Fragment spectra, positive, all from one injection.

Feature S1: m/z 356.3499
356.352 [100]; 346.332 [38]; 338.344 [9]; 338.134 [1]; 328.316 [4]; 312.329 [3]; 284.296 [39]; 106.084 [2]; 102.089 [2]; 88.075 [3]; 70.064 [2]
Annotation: Ion formula probably C22H46NO2+. RT = 48 s

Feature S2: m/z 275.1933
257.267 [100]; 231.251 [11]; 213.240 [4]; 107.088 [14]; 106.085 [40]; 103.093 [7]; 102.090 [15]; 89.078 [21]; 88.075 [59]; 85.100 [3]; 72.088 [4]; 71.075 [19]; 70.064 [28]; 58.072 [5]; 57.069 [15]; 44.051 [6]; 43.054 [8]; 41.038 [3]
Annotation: By mass alone: 106.085 C4H12NO2+, 88.075 C4H10NO+, 70.064 C4H8N+, 57.069 C4H9+, 44.051 C2H6N+, 43.054 C3H7+. Commonly read as 70.064 (proline immonium), though other structures fit. RT = 49 s

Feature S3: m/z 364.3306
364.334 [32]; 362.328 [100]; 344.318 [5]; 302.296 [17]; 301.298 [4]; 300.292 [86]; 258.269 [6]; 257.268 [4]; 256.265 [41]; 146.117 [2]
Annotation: Likely formula C20H43NO4 ([M+H]+, ion C20H44NO4+). Likely class: Organonitrogen compounds. What was isolated is the M+2 isotope of that ion. (p = 0.85). RT = 49 s

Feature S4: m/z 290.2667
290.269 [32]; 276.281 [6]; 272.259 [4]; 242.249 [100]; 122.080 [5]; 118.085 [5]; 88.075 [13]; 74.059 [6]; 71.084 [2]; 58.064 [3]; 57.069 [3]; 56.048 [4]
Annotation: [M+H]+ of C16H35NO3; a weak lead is N,N-bis(2-hydroxyethyl)dodecan-1-amine oxide, CCCCCCCCCCCC[N+]([O-])(CCO)CCO or something close to it. Likely class: Organonitrogen compounds. (p = 0.51). RT = 49 s.
Peak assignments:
  290.269 = C16H36NO3+ (precursor)
  242.249 = C15H32NO+
  122.080 = C4H12NO3+
  118.085 = C5H12NO2+
  88.075 = C4H10NO+
  74.059 = C3H8NO+
  56.048 = C3H6N+
Ranked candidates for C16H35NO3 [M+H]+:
  N,N-bis(2-hydroxyethyl)dodecan-1-amine oxide, CCCCCCCCCCCC[N+]([O-])(CCO)CCO, p=30%
  not listed, p=70%

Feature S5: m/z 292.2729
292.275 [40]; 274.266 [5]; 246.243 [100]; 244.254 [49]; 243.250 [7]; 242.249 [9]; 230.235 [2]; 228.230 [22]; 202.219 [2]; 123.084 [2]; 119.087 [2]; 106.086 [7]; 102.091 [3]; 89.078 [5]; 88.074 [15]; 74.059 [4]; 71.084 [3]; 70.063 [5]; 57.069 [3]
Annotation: Likely formula C16H35NO3 ([M+H]+, ion C16H36NO3+). Likely class: Organonitrogen compounds. What was isolated is the M+2 isotope of that ion. (p = 0.78). RT = 50 s

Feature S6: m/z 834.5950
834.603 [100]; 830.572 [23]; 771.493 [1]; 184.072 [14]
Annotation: Ion formula probably C48H85NO8P+. RT = 50 s

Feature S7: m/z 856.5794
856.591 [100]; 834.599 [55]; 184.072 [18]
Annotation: Ion formula probably C50H83NO8P+. RT = 50 s

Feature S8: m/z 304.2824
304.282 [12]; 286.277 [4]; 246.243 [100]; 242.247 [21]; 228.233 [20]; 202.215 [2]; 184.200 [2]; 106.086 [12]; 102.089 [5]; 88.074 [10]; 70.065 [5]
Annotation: Likely formula C17H37NO3 ([M+H]+, ion C17H38NO3+). (p = 0.73). RT = 51 s.
Peak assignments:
  304.282 = C17H38NO3+ (precursor)
  246.243 = C14H32NO2+
  242.247 = C15H32NO+
  228.233 = C14H30NO+
  106.086 = C4H12NO2+
  102.089 = C5H12NO+
  88.074 = C4H10NO+
  70.065 = C4H8N+

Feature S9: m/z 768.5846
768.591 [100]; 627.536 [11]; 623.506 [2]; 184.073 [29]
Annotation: Ion formula probably C44H83NO7P+. (p = 0.81). RT = 51 s.
Peak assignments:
  768.591 = C44H83NO7P+ (precursor)
  627.536 = C41H71O4+

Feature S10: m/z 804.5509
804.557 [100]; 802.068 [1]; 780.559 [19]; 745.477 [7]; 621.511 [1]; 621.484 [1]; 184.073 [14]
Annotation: Ion formula probably C46H79NO8P+. (p = 0.72). RT = 51 s.
Peak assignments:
  804.557 = C46H79NO8P+ (precursor)
  745.477 = C43H70O8P+

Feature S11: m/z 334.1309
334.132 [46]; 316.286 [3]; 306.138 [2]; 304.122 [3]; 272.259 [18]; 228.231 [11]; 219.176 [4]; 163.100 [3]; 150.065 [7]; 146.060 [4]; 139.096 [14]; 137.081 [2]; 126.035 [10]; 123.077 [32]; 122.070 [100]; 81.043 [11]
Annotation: Not annotated. RT = 51 s

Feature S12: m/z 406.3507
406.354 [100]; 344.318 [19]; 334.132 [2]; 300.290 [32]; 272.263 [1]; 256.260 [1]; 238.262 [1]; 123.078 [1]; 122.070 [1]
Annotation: [M+H]+ of C22H47NO5; a weak lead is CCCCCCCCCCCCN(CCOCCO)CCOCCOCCO or something close to it. (p = 0.66). RT = 51 s.
Peak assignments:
  406.354 = C22H48NO5+ (precursor)
  344.318 = C20H42NO3+
  300.290 = C18H38NO2+
Ranked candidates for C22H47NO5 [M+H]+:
  CCCCCCCCCCCCN(CCOCCO)CCOCCOCCO, p=66%
  not listed, p=34%

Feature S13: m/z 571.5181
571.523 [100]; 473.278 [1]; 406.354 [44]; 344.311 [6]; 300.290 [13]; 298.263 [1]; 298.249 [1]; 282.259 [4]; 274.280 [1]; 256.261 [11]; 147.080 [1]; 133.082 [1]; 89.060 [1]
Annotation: Ranked ion formulas (unconfirmed): C37H67N2O2+ 0.21. RT = 51 s

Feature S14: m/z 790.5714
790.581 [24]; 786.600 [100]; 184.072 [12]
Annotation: Ion formula probably C44H82NNaO7P+. This ion alone may not settle the call. Some main peaks are unassigned, so the spectrum may be mixed. RT = 51 s

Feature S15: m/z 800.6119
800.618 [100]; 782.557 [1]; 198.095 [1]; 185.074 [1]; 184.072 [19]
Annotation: Likely formula C45H86NO8P ([M+H]+, ion C45H87NO8P+). Likely class: Glycerophospholipids. (p = 0.86). RT = 51 s.
Peak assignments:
  800.618 = C45H87NO8P+ (precursor)
  184.072 = C5H15NO4P+

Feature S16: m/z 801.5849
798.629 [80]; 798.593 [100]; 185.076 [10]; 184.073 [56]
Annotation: Ion formula probably C47H82N2O6P+. RT = 52 s

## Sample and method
Preparation in this study: UPLC-QTOF-MS of vinegar, positive mode.
Study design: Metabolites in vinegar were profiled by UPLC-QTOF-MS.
Run details: run type: pooled QC; method: positive mode UPLC-QTOF
Dataset: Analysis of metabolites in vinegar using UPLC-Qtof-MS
